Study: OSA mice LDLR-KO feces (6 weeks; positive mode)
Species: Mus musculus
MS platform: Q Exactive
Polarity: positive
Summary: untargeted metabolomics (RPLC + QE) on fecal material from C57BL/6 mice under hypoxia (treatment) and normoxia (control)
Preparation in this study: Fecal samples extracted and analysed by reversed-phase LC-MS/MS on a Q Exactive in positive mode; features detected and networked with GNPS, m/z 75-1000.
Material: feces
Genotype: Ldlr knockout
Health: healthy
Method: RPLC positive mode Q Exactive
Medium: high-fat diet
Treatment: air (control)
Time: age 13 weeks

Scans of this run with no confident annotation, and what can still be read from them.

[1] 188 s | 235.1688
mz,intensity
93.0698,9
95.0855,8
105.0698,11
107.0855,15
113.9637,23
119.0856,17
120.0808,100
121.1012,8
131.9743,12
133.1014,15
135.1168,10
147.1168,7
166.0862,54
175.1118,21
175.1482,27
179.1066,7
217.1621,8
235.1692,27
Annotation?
Neutral losses: C2H4O2 to 175.1482. Small ions: 147.1168 C11H15+, 135.1168 C10H15+, 133.1014 C10H13+, 121.1012 C9H13+, 119.0856 C9H11+, 107.0855 C8H11+, 105.0698 C8H9+, 95.0855 C7H11+, 93.0698 C7H9+.

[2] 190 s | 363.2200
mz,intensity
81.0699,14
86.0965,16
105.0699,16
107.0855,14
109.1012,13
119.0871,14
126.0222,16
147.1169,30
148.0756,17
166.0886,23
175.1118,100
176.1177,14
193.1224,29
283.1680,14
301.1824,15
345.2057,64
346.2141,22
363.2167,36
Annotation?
Small ions: 147.1169 C11H15+, 109.1012 C8H13+, 107.0855 C8H11+, 105.0699 C8H9+, 86.0965 C5H12N+, 81.0699 C6H9+.

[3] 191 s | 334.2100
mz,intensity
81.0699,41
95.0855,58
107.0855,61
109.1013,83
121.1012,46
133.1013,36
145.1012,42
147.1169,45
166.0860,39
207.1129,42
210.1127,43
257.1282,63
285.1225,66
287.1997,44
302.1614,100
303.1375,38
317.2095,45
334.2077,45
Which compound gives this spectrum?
Best ion formula, uncertain: C20H29O4+. What was isolated is the M+1 isotope of that ion. Estimated probability 0.90.

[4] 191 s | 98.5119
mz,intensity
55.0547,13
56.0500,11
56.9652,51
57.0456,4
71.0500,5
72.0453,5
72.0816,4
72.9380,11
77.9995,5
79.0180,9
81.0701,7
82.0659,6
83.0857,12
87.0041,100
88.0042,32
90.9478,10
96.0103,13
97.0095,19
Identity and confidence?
Unknown.

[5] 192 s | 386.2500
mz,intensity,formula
70.0660,34,
72.0810,35,
81.0700,33,C6H9+
86.0965,100,
95.0855,34,C7H11+
107.0855,93,C8H11+
126.0235,28,
147.0804,39,C10H11O+
149.0980,29,
159.1167,28,C12H15+
165.0933,42,
180.1045,47,
199.1485,33,C15H19+
269.1942,39,
275.1635,47,C17H23O3+
315.1943,87,C20H27O3+ (loss of H9NO3)
351.2320,51,
369.2424,79,
What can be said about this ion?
Best ion formula, uncertain: C20H36NO6+. Estimated probability 0.76.

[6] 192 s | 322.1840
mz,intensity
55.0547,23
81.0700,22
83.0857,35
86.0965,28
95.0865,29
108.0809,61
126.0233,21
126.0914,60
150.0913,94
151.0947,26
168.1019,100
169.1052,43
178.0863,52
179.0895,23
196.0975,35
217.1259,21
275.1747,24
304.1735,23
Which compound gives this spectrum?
Best ion formula, uncertain: C17H25N2O4+. What was isolated is the M+1 isotope of that ion. Estimated probability 0.75.

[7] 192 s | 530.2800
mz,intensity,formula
70.0654,37,C4H8N+
72.0810,20,C4H10N+
86.0965,56,C5H12N+
95.0855,24,C7H11+
107.0856,18,C8H11+
124.0429,24,C3H10NO2S+
126.0221,100,C2H8NO3S+
138.0220,45,C3H8NO3S+
145.1015,24,C11H13+
147.1173,21,C11H15+
159.1170,21,C12H15+
225.1669,22,C14H25S+
333.2210,19,C24H29O+
335.2367,37,C24H31O+
341.2472,27,C23H33O2+
478.2622,22,
512.2668,58,C26H42NO7S+ (loss of H2O)
530.2789,81,C26H44NO8S+ (precursor)
Identity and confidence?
Best ion formula, uncertain: C26H44NO8S+. A better scan would help confirm this. Estimated probability 0.77.

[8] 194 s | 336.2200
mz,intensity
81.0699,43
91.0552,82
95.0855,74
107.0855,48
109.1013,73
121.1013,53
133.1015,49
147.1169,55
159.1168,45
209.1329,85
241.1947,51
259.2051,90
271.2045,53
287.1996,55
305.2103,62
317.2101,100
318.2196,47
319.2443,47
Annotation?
Small ions: 159.1168 C12H15+, 147.1169 C11H15+, 133.1015 C10H13+, 121.1013 C9H13+, 109.1013 C8H13+, 107.0855 C8H11+, 95.0855 C7H11+, 91.0552 C7H7+, 81.0699 C6H9+.

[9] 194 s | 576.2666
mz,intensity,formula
70.0654,14,C4H8N+
86.0965,26,C5H12N+
108.0478,100,C3H10NOS+
120.0809,13,C8H10N+
126.0220,63,C2H8NO3S+
209.1326,22,C16H17+
227.1430,19,C16H19O+
317.2265,16,C24H29+
319.2412,22,C24H31+
335.2364,31,C24H31O+
336.2399,13,
337.2520,41,C24H33O+
378.2793,42,C26H36NO+
396.2895,30,C26H38NO2+
460.2904,23,
462.2672,60,
496.3094,49,C27H46NO5S+ (loss of SO3)
497.3121,15,
What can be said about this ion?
Best ion formula, uncertain: C27H46NO8S2+. Class: Steroids and steroid derivatives. Estimated probability 0.80.

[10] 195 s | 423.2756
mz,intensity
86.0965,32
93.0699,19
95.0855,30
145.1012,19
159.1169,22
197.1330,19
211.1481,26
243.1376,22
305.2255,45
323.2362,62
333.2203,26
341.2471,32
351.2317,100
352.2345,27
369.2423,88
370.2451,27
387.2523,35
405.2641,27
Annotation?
Neutral losses: H2O to 405.2641, 3 H2O to 369.2423. Small ions: 159.1169 C12H15+, 145.1012 C11H13+, 95.0855 C7H11+, 93.0699 C7H9+, 86.0965 C5H12N+. Candidate ion formulas, none certain: C25H35N4O2+ (91% of fragment height).

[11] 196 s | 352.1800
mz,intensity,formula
81.0700,28,C6H9+
95.0855,28,C7H11+
107.0855,53,C8H11+
109.1013,29,C8H13+
121.1013,28,C9H13+
126.0220,100,C2H8NO3S+
147.1171,22,C11H15+
157.1012,31,C12H13+
159.1188,23,
167.1067,83,C10H15O2+
209.1199,23,C9H21O3S+
211.1479,27,
231.1378,32,
259.1324,72,
305.2099,33,
306.1775,40,
317.2162,30,
334.1702,23,C15H28NO5S+ (loss of H2O)
What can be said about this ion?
C15H30NO6S+; most likely C15H29NO6S as [M+H]+. No structure assigned. Estimated probability 0.80.
Ranked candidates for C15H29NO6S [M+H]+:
16% O=C(O)CCCCCCCCCCCC(=O)NCCS(=O)(=O)O (in silico)
84% other

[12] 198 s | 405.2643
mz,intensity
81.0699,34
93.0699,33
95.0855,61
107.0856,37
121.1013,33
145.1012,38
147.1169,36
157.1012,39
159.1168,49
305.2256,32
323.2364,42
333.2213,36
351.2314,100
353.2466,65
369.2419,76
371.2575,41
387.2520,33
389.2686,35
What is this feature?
Neutral losses: H2O to 387.2520, 2 H2O to 369.2419, 3 H2O to 351.2314. Small ions: 159.1168 C12H15+, 157.1012 C12H13+, 147.1169 C11H15+, 145.1012 C11H13+, 121.1013 C9H13+, 107.0856 C8H11+, 95.0855 C7H11+, 93.0699 C7H9+, 81.0699 C6H9+.

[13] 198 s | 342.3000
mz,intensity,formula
70.0653,2,C4H8N+
72.0811,3,C4H10N+
81.0701,3,C6H9+
86.0965,7,C5H12N+
93.0707,2,C7H9+
95.0854,5,C7H11+
107.0855,4,C8H11+
109.1012,3,C8H13+
119.0869,2,
121.1014,5,C9H13+
126.0222,4,
133.1012,2,C10H13+
147.1186,2,
177.1277,5,C12H17O+
188.1645,4,C10H22NO2+
200.2015,3,C12H26NO+
219.1737,2,
342.3001,100,C20H40NO3+ (precursor)
Best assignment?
Best ion formula, uncertain: C20H40NO3+. Estimated probability 0.73.

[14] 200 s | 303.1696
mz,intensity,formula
95.0856,7,C7H11+
107.0854,4,
109.1013,6,C8H13+
119.0857,4,C9H11+
124.0759,27,C7H10NO+
126.0222,5,
133.1016,5,C10H13+
137.0599,4,
138.0917,4,
145.1014,5,C11H13+
180.1020,100,C10H14NO2+
181.1054,12,
239.1794,10,
257.1283,10,C15H17N2O2+ (loss of C2H6O)
257.1897,5,
259.2094,5,
285.1845,7,
287.2042,4,
Identity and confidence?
Best ion formula, uncertain: C17H23N2O3+. A better scan would help confirm this. Estimated probability 0.69.

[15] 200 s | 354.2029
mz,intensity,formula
70.0654,14,C4H8N+
81.0699,6,C6H9+
86.0964,22,C5H12N+
95.0855,5,C7H11+
107.0855,5,C8H11+
116.0707,76,C5H10NO2+
119.0858,5,C9H11+
121.1014,5,C9H13+
135.1170,5,C10H15+
145.1013,6,C11H13+
157.0980,7,C7H13N2O2+
159.1167,8,C12H15+
183.1493,10,C10H19N2O+
211.1443,100,C11H19N2O2+
212.1478,14,
312.1948,20,
313.1983,4,
354.2051,24,C17H28N3O5+ (precursor)
Identity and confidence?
C17H28N3O5+; most likely C17H27N3O5 as [M+H]+. No structure assigned. Estimated probability 0.73.

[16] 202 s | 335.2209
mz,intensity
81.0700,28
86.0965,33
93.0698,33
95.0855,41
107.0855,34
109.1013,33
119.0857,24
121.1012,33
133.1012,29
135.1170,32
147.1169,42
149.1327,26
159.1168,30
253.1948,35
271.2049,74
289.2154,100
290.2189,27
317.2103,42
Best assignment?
Neutral losses: H2O to 317.2103, CH2O2 to 289.2154, CH2O2 + H2O to 271.2049. Small ions: 159.1168 C12H15+, 149.1327 C11H17+, 147.1169 C11H15+, 135.1170 C10H15+, 133.1012 C10H13+, 121.1012 C9H13+, 119.0857 C9H11+, 109.1013 C8H13+, 107.0855 C8H11+, 95.0855 C7H11+, 93.0698 C7H9+, 86.0965 C5H12N+, 81.0700 C6H9+.

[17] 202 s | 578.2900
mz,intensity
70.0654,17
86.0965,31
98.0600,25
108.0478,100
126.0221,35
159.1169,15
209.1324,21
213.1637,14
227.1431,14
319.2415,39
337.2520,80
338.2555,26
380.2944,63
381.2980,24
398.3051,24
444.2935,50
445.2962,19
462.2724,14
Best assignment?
Small ions: 159.1169 C12H15+, 86.0965 C5H12N+, 70.0654 C4H8N+.

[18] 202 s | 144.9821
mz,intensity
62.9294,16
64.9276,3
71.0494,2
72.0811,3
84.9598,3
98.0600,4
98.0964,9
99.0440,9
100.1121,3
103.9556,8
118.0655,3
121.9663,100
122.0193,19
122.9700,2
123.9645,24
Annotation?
Likely inorganic or metal-containing ion. Estimated probability 0.80.

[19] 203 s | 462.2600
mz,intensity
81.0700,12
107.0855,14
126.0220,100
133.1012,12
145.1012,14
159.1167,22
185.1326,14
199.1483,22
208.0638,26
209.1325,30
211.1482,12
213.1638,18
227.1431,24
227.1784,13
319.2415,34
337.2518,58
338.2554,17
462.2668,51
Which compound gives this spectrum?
Small ions: 159.1167 C12H15+, 145.1012 C11H13+, 133.1012 C10H13+, 107.0855 C8H11+, 81.0700 C6H9+. Candidate ion formulas, none certain: C22H41NO7P+ (100% of fragment height).

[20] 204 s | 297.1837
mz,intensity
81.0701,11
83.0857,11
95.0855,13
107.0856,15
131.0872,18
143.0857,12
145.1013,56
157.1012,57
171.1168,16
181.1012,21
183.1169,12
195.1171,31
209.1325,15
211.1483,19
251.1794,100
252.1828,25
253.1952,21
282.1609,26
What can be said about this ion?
Neutral losses: CO2 to 253.1952, CH2O2 to 251.1794. Candidate ion formulas, none certain: C20H25O2+ (90% of fragment height). Assuming C20H25O2+: peaks explained: 253.1952 C19H25+, 251.1794 C19H23+, 211.1483 C16H19+, 209.1325 C16H17+, 195.1171 C15H15+, 183.1169 C14H15+, 181.1012 C14H13+, 171.1168 C13H15+, 157.1012 C12H13+, 145.1013 C11H13+, 143.0857 C11H11+, 107.0856 C8H11+, 95.0855 C7H11+, 83.0857 C6H11+, 81.0701 C6H9+.

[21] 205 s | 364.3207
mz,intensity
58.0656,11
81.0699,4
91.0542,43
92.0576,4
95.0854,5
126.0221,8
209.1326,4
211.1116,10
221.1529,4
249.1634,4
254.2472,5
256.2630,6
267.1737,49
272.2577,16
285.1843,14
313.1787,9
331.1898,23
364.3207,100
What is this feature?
Composition C23H42NO2+; not identified further.

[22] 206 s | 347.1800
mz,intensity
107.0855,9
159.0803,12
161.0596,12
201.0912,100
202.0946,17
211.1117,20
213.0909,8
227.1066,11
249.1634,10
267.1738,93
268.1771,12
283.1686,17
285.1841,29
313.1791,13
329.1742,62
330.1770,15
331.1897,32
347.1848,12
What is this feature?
Probably not a sample metabolite as such: calcium adduct ion, CaC15H33NO3S+. Estimated probability 0.54.

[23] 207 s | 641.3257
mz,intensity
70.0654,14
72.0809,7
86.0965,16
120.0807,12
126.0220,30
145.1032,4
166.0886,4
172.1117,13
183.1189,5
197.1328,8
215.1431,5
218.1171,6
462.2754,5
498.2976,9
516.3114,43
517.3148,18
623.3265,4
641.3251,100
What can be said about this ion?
Small ions: 120.0807 C8H10N+, 86.0965 C5H12N+, 72.0809 C4H10N+, 70.0654 C4H8N+.

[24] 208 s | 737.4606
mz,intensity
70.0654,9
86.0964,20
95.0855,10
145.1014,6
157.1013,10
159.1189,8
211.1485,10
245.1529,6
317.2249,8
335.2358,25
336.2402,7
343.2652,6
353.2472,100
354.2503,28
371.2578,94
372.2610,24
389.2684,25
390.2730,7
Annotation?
Small ions: 157.1013 C12H13+, 145.1014 C11H13+, 95.0855 C7H11+, 86.0964 C5H12N+, 70.0654 C4H8N+.

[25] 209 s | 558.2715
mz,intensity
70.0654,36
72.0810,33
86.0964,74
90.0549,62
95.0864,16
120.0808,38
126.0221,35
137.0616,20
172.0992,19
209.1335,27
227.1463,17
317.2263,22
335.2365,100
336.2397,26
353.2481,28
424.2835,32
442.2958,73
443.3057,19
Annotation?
Small ions: 120.0808 C8H10N+, 95.0864 C7H11+, 90.0549 C3H8NO2+, 86.0964 C5H12N+, 72.0810 C4H10N+, 70.0654 C4H8N+.
